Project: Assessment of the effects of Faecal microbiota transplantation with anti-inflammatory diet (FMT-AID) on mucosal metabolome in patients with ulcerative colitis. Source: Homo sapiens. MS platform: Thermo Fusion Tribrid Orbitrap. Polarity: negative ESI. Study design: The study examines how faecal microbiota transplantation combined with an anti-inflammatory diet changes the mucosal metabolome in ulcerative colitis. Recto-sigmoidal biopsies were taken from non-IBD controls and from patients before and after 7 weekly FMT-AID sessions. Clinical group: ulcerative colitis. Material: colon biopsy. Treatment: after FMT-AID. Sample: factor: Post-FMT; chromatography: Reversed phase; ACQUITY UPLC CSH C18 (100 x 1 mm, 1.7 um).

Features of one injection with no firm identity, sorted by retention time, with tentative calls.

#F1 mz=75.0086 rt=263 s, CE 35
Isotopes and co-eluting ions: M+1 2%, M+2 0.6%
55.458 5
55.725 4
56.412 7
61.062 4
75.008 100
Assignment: Ion formula C2H3O3-; adduct and structure open. A better scan would help confirm this.

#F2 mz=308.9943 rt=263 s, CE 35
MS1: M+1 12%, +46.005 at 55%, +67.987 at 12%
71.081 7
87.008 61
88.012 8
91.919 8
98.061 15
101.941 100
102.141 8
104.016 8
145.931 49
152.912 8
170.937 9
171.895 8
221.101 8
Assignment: Reads as inorganic or metal-containing ion.

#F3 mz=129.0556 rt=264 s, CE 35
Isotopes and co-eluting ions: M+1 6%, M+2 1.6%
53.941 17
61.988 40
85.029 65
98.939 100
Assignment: Tentative composition C6H9O3-. Some main peaks are unassigned, so the spectrum may be mixed.

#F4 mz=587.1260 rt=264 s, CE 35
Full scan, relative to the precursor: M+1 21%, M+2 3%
78.959 14 O3P-
96.969 7 H2O4P-
133.015 23
150.042 100 C5H4N5O-
192.991 3
211.001 6 C5H8O7P-
344.040 4
587.125 11 precursor
Assignment: [M-H]- of C19H25N8O12P; a weak lead is Nc1ccn(C2OC(COP(=O)(O)OC3C(CO)OC(n4cnc5c(=O)[nH]c(N)nc54)C3O)C(O)C2O)c(=O)n1 or something close to it.
Chance of each structure for C19H25N8O12P [M-H]-: Nc1ccn(C2OC(COP(=O)(O)OC3C(CO)OC(n4cnc5c(=O)[nH]c(N)nc54)C3O)C(O)C2O)c(=O)n1: 42%; Nc1ccn(C2OC(CO)C(OP(=O)(O)OCC3OC(n4cnc5c(=O)[nH]c(N)nc54)C(O)C3O)C2O)c(=O)n1: 24%; N=c1ccn(C2OC(CO)C(O)C2OP(=O)(O)OCC2OC(n3cnc4c(O)nc(=N)[nH]c43)C(O)C2O)c(O)n1: 8%; Nc1ccn(C2OC(COP(=O)(O)OC3C(O)C(CO)OC3n3cnc4c(=O)[nH]c(N)nc43)C(O)C2O)c(=O)n1: 4%; Nc1ccn(C2OC(COP(=O)(O)OCC3OC(n4cnc5c(=O)[nH]c(N)nc54)C(O)C3O)C(O)C2O)c(=O)n1: 4%; something else: 18%

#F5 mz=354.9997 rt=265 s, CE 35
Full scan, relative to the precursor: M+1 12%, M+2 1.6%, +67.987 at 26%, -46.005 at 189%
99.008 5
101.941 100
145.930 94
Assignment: Reads as inorganic or metal-containing ion.

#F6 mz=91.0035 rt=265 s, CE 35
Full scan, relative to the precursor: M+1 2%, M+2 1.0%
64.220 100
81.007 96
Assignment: Reads as inorganic or metal-containing ion. A better scan would help confirm this.

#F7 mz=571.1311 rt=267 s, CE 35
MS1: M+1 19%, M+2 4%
78.959 8 O3P-
96.969 4
134.047 100 C5H4N5-
211.001 3
571.130 10 precursor
Assignment: [M-H]- of C19H25N8O11P; a weak lead is Nc1ccn(C2OC(COP(=O)(O)OC3C(CO)OC(n4cnc5c(N)ncnc54)C3O)C(O)C2O)c(=O)n1 or something close to it.
Chance of each structure for C19H25N8O11P [M-H]-: Nc1ccn(C2OC(COP(=O)(O)OC3C(CO)OC(n4cnc5c(N)ncnc54)C3O)C(O)C2O)c(=O)n1: 28%; CpA, Nc1ccn(C2OC(CO)C(OP(=O)(O)OCC3OC(n4cnc5c(N)ncnc54)C(O)C3O)C2O)c(=O)n1: 20%; Nc1ccn(C2OC(CO)C(O)C2OP(=O)(O)OCC2OC(n3cnc4c(N)ncnc43)C(O)C2O)c(=O)n1: 13%; Nc1ccn(C2OC(COP(=O)(O)OC3C(O)C(CO)OC3n3cnc4c(N)ncnc43)C(O)C2O)c(=O)n1: 7%; something else: 32%

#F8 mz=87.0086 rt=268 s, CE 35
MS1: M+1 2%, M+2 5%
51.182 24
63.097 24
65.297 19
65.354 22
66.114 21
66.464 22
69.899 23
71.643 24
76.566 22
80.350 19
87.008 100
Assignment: Ion formula C3H3O3-; adduct and structure open. May be an in-source fragment. Some main peaks are unassigned, so the spectrum may be mixed.

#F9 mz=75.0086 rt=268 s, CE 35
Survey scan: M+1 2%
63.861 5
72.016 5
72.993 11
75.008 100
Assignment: Ion formula C2H3O3-; adduct and structure open. A better scan would help confirm this.

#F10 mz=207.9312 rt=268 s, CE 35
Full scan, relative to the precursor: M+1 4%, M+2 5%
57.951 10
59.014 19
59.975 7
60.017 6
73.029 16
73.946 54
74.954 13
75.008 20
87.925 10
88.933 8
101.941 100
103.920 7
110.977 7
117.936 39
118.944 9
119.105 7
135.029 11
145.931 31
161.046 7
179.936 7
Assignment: Reads as inorganic or metal-containing ion.

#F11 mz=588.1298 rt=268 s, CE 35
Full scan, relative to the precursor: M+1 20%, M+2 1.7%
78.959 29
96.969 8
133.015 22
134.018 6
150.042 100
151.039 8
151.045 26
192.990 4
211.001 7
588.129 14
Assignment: [M-H]- of C19H25N8O12P; a weak lead is Nc1ccn(C2OC(COP(=O)(O)OC3C(CO)OC(n4cnc5c(=O)[nH]c(N)nc54)C3O)C(O)C2O)c(=O)n1 or something close to it. The selected precursor is its M+1 isotope peak.

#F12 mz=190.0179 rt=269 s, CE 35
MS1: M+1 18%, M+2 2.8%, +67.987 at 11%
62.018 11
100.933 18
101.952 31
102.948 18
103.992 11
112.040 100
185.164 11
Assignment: C6H8NO4S-; most likely C6H9NO4S as [M-H]-. No structure assigned.

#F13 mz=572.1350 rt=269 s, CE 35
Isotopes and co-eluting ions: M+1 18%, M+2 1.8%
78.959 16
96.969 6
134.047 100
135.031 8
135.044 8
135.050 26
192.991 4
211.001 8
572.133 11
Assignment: [M-H]- of C19H25N8O11P; a weak lead is Nc1ccn(C2OC(COP(=O)(O)OC3C(CO)OC(n4cnc5c(N)ncnc54)C3O)C(O)C2O)c(=O)n1 or something close to it. The selected precursor is its M+1 isotope peak.

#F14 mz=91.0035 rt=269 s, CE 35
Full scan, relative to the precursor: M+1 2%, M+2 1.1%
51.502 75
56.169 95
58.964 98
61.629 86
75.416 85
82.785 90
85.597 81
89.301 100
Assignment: Reads as inorganic or metal-containing ion. A better scan would help confirm this.

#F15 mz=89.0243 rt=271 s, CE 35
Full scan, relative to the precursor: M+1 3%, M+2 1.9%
71.014 3 C3H3O2- (loss of H2O)
87.008 2
89.024 100 precursor
Assignment: [M-H]- of C3H6O3; best candidate, uncertain: Lactic acid, CC(O)C(=O)O. A better scan would help confirm this.
Chance of each structure for C3H6O3 [M-H]-: Lactic acid, CC(O)C(=O)O: 68%; Dihydroxyacetone, O=C(CO)CO: 9%; something else: 23%

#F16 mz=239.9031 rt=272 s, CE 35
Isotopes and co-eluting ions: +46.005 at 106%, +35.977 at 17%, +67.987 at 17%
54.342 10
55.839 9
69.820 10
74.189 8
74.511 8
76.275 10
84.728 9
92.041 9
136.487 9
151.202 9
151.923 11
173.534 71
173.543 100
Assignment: Tentative composition C6HCl3NO3-. A better scan would help confirm this. Some main peaks are unassigned, so the spectrum may be mixed.

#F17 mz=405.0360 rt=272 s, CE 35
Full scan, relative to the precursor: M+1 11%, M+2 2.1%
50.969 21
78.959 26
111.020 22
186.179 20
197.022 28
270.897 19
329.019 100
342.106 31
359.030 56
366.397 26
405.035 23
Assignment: Neutral losses: CH2O2 to 359.030.

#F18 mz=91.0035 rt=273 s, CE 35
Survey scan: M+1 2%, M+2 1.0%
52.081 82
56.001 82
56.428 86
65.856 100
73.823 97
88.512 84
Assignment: Reads as inorganic or metal-containing ion. A better scan would help confirm this.

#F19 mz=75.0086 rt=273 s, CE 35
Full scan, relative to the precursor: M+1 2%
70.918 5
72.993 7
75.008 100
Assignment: Ion formula C2H3O3-; adduct and structure open. A better scan would help confirm this.

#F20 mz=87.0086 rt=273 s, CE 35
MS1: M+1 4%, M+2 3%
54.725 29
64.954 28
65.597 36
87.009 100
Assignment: Ion formula C3H3O3-; adduct and structure open. May be an in-source fragment.

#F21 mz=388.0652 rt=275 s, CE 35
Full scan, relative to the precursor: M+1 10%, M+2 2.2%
78.959 32 O3P-
87.008 4
96.969 100 H2O4P-
128.035 4 C5H6NO3-
138.980 5 C2H4O5P-
199.002 12 C4H8O7P-
300.049 3
370.054 7 C11H17NO11P- (loss of H2O)
Assignment: [M-H]- of C11H20NO12P; best candidate, uncertain: 5-N-Acetyl-9-O-phospho-neuraminic acid, CC(=O)NC1C(O)CC(O)(C(=O)O)OC1C(O)C(O)COP(=O)(O)O. Likely class: Organooxygen compounds.
Chance of each structure for C11H20NO12P [M-H]-: 5-N-Acetyl-9-O-phospho-neuraminic acid, CC(=O)NC1C(O)CC(O)(C(=O)O)OC1C(O)C(O)COP(=O)(O)O: 69%; CC(=O)NC(C(O)CC(=O)C(=O)O)C(O)C(O)C(O)COP(=O)(O)O: 14%; something else: 17%

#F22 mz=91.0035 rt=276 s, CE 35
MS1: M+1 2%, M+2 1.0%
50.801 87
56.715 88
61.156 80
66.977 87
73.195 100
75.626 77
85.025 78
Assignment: Reads as inorganic or metal-containing ion. A better scan would help confirm this.
